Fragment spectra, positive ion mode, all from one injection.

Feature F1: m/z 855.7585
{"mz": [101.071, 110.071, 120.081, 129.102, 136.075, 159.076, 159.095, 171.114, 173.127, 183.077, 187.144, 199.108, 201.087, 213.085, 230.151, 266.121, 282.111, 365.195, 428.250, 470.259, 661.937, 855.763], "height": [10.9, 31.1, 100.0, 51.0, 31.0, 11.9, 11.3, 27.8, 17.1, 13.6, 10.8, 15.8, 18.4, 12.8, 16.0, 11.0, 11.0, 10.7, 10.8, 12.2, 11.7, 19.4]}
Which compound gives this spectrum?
Low-mass fragments fit 159.076 C6H11N2O3+, 101.071 C4H9N2O+. Eluted at 5.8 min.

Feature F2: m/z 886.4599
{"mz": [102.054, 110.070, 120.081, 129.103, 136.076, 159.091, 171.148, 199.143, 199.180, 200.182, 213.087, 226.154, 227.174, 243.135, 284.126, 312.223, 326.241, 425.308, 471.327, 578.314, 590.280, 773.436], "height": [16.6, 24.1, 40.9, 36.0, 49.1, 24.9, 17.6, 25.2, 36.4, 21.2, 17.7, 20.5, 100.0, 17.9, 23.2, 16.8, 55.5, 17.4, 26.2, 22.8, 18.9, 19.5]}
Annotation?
Low-mass fragments fit 159.091 C10H11N2+, 102.054 C4H8NO2+. Commonly read as 159.091 (tryptophan immonium), though other structures fit. Eluted at 6.0 min.

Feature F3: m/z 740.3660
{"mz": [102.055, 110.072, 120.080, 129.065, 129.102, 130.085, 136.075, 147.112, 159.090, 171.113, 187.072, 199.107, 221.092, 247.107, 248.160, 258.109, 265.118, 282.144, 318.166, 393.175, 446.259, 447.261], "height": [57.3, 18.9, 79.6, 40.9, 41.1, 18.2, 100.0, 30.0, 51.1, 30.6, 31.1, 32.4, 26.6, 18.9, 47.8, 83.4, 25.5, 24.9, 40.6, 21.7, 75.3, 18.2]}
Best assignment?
Low-mass fragments fit 147.112 C6H15N2O2+, 129.065 C5H9N2O2+, 102.055 C4H8NO2+. Eluted at 5.7 min.

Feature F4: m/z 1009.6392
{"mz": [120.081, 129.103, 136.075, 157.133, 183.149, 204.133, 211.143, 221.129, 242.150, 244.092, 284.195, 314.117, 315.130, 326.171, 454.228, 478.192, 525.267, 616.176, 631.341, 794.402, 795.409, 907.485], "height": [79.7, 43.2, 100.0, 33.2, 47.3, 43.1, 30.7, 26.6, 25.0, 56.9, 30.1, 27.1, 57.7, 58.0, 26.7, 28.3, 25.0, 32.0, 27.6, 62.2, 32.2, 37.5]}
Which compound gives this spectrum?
No confident match or formula. Eluted at 7.4 min.

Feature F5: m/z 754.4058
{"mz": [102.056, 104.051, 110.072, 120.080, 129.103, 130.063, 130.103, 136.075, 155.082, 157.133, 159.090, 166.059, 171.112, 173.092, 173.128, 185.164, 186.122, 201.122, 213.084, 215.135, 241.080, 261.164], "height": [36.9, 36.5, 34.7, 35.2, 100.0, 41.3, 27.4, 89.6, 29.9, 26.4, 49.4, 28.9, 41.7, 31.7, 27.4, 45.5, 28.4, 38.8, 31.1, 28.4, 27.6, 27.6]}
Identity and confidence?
Low-mass fragments fit 102.056 C4H8NO2+. Eluted at 5.6 min.

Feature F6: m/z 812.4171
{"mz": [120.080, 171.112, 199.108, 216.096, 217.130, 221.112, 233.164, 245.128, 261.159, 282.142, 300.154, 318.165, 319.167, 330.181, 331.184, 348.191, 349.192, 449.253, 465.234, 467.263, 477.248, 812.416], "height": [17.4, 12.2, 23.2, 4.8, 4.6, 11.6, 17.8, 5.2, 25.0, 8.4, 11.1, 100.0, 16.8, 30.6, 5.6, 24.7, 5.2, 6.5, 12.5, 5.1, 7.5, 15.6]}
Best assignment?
Tentative composition C40H58N7O11+. Confidence 0.69. Eluted at 4.7 min.
Candidates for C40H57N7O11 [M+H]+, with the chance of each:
CC(C)CC(NC(=O)C(N)Cc1ccccc1)C(=O)NC(CO)C(=O)NC(Cc1ccccc1)C(=O)N1CCCC1C(=O)NC(C(=O)NC(C(=O)O)C(C)O)C(C)O (in silico) (0.13)
something else (0.87)
Assigned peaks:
m/z 171.112 C8H15N2O2+
m/z 199.108 C9H15N2O3+
m/z 216.096 C8H14N3O4+
m/z 217.130 C8H17N4O3+
m/z 233.164 C14H21N2O+
m/z 245.128 C14H17N2O2+
m/z 261.159 C15H21N2O2+
m/z 300.154 C13H22N3O5+
m/z 330.181 C18H24N3O3+
m/z 812.416 C40H58N7O11+ precursor

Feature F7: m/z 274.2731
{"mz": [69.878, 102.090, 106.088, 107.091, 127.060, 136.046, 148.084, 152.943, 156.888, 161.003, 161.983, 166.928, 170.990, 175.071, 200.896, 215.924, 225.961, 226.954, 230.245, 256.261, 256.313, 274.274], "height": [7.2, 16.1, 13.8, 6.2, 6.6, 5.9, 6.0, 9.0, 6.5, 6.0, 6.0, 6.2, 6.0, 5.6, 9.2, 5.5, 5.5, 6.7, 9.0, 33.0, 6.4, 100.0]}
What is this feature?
The ion is C16H36NO2+. Eluted at 6.9 min.

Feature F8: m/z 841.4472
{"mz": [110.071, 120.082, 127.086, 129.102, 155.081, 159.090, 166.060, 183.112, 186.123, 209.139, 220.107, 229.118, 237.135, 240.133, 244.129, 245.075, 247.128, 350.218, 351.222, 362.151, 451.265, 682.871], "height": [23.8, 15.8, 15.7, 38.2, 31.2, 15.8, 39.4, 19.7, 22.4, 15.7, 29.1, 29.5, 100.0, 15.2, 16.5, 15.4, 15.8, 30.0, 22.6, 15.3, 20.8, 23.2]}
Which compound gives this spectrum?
Low-mass fragments fit 110.071 C5H8N3+. Commonly read as 110.071 (histidine immonium), though other structures fit. Eluted at 4.9 min.

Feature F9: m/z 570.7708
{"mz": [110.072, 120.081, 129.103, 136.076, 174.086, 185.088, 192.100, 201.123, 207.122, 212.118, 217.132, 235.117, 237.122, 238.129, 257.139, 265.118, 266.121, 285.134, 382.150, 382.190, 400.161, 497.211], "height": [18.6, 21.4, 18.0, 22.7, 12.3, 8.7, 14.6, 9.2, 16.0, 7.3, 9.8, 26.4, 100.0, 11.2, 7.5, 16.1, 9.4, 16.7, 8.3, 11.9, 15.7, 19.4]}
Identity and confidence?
Low-mass fragments fit 174.086 C6H12N3O3+, 136.076 C8H10NO+. Commonly read as 136.076 (tyrosine immonium), though other structures fit. Eluted at 5.0 min.

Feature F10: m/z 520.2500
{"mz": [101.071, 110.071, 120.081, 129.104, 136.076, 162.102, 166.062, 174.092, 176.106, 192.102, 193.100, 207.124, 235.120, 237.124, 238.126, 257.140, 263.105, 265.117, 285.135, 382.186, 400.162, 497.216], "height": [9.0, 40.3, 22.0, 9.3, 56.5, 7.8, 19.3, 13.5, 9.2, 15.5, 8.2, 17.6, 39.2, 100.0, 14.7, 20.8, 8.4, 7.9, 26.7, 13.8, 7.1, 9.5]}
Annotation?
Low-mass fragments fit 101.071 C4H9N2O+. Eluted at 5.1 min.

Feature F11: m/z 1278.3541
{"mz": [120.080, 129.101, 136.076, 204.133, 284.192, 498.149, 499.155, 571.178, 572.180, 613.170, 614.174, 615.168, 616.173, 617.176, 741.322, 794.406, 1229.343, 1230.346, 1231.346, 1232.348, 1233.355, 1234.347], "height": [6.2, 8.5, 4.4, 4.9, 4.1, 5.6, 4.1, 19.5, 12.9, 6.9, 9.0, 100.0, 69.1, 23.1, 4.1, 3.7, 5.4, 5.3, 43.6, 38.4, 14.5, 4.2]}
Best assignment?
Losses from the precursor: CH2O2 to 1232.348. Eluted at 7.4 min.

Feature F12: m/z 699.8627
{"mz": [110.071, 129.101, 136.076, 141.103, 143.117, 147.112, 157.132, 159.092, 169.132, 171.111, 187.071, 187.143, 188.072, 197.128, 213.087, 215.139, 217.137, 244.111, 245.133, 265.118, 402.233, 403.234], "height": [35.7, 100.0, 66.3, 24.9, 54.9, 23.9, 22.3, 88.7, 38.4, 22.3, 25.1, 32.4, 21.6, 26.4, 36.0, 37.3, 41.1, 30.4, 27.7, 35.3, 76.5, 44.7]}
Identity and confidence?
Low-mass fragments fit 147.112 C6H15N2O2+, 136.076 C8H10NO+. Commonly read as 136.076 (tyrosine immonium), though other structures fit. Eluted at 5.6 min.

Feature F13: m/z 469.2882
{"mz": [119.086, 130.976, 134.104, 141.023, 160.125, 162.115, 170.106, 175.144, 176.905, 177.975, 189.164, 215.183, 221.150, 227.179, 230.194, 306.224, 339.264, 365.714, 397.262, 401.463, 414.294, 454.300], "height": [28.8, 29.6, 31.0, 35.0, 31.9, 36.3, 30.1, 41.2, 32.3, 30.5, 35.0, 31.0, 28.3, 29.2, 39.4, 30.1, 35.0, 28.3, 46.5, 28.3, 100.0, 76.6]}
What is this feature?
Low-mass fragments fit 119.086 C9H11+. Eluted at 7.2 min.

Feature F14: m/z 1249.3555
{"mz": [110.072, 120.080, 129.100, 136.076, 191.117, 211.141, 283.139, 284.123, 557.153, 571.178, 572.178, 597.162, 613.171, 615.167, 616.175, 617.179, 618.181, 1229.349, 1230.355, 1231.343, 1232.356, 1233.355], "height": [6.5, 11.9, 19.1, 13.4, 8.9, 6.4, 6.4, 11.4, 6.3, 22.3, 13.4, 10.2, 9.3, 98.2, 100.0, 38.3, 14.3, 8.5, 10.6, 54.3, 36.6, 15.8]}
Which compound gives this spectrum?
Losses from the precursor: H2O to 1231.343. Eluted at 7.4 min.

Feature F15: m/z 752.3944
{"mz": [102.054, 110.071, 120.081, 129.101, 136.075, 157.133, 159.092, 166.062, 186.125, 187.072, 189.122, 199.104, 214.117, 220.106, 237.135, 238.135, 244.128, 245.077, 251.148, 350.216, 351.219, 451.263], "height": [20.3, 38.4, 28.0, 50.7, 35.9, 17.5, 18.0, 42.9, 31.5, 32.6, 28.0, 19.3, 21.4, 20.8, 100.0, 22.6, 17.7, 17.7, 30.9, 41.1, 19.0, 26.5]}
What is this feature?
Low-mass fragments fit 102.054 C4H8NO2+. Eluted at 5.0 min.

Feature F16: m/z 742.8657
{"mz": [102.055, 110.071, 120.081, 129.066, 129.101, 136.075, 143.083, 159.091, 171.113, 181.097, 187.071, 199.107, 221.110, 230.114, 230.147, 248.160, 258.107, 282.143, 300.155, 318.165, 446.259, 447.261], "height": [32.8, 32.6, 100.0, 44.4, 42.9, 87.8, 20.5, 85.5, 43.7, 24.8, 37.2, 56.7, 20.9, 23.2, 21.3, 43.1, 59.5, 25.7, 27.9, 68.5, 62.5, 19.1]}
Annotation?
Low-mass fragments fit 159.091 C10H11N2+, 102.055 C4H8NO2+. Commonly read as 159.091 (tryptophan immonium), though other structures fit. Eluted at 5.7 min.

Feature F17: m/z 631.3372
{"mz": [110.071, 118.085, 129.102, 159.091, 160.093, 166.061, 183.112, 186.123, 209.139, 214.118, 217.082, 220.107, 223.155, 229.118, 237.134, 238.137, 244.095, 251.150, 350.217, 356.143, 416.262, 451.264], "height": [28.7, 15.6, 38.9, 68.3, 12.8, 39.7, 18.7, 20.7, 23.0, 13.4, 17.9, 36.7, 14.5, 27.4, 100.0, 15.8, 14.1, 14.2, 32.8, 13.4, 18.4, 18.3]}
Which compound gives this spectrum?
Low-mass fragments fit 159.091 C10H11N2+, 118.085 C5H12NO2+. Commonly read as 159.091 (tryptophan immonium), though other structures fit. Eluted at 4.9 min.

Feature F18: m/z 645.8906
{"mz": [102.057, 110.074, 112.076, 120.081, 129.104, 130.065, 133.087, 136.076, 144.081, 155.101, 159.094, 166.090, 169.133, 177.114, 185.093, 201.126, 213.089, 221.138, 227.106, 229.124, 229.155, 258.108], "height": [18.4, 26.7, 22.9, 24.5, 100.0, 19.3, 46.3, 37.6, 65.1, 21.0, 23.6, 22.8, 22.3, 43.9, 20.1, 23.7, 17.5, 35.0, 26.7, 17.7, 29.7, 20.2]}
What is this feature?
Low-mass fragments fit 144.081 C10H10N+, 136.076 C8H10NO+, 130.065 C9H8N+. Commonly read as 136.076 (tyrosine immonium), 130.065 (indole methylene), though other structures fit. Eluted at 5.1 min.

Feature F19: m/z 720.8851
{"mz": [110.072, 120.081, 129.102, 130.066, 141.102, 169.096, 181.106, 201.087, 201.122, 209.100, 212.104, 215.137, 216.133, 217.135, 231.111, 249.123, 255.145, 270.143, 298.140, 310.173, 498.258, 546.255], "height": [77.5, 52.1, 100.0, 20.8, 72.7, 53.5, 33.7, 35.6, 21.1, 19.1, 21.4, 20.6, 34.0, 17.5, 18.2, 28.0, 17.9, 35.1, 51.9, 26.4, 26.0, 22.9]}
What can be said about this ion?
Low-mass fragments fit 130.066 C9H8N+. Commonly read as 130.066 (indole methylene), though other structures fit. Eluted at 6.3 min.

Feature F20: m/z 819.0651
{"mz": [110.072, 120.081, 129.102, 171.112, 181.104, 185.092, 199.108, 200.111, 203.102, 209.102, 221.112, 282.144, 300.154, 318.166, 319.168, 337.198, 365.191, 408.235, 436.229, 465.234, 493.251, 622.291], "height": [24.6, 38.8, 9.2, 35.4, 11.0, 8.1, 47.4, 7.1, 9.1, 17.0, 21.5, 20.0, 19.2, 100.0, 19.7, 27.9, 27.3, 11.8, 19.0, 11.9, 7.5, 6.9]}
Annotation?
Unassigned. Eluted at 5.8 min.

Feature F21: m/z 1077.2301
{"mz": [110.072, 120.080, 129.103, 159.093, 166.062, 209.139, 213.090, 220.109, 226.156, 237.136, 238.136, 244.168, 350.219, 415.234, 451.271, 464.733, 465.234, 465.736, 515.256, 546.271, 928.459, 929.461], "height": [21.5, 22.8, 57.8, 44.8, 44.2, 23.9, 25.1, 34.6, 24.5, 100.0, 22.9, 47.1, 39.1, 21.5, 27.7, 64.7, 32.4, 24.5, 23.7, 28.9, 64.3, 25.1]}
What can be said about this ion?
Not annotated. Eluted at 6.5 min.

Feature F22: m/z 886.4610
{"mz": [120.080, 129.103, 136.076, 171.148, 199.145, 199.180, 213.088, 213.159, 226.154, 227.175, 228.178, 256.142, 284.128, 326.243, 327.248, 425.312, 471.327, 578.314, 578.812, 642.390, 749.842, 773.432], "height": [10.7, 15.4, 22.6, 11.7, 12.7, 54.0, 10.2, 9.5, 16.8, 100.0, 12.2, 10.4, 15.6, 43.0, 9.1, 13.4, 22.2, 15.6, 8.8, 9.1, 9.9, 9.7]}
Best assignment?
Unassigned. Eluted at 6.1 min.

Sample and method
Species: Homo sapiens
Instrument: maXis
Study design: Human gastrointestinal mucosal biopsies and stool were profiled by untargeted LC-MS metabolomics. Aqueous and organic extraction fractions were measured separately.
Method: aqueous extract, maXis
Material: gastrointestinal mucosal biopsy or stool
Study: Human dataset
Tags: Human, Gastrointestinal tract
